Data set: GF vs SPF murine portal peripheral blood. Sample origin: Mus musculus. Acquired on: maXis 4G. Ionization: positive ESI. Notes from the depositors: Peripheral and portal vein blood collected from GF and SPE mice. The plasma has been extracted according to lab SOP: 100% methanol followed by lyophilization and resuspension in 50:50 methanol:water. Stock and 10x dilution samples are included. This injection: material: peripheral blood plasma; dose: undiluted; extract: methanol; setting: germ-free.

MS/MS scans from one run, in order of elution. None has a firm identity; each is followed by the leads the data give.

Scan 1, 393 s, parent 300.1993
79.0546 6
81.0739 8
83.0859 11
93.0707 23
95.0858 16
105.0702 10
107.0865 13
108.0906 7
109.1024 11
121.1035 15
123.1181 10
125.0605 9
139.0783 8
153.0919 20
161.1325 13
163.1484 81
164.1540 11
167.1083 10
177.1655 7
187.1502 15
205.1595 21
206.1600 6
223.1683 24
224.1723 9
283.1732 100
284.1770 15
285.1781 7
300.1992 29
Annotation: Ion formula probably C16H30NO2S+.
Fragment ions: 300.1992 C16H30NO2S+ (precursor); 283.1732 C16H27O2S+; 205.1595 C14H21O+; 187.1502 C14H19+; 177.1655 C13H21+; 167.1083 C10H15O2+; 163.1484 C12H19+; 161.1325 C12H17+; 153.0919 C9H13O2+; 125.0605 C7H9O2+; 123.1181 C9H15+; 109.1024 C8H13+; 107.0865 C8H11+; 105.0702 C8H9+; 95.0858 C7H11+; 93.0707 C7H9+; 83.0859 C6H11+; 79.0546 C6H7+

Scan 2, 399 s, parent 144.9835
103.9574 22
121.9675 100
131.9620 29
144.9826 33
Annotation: Likely inorganic or metal-containing ion. A better scan would help confirm this.

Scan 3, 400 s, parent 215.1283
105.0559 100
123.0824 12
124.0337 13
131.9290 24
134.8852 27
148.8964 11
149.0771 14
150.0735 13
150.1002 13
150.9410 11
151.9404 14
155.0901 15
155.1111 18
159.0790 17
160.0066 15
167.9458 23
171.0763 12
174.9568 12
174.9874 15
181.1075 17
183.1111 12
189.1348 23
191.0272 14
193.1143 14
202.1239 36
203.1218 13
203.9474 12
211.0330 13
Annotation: Ion formula probably C11H19O4+. The call may need more than this one scan. Much of the strong signal is not assigned to this ion.
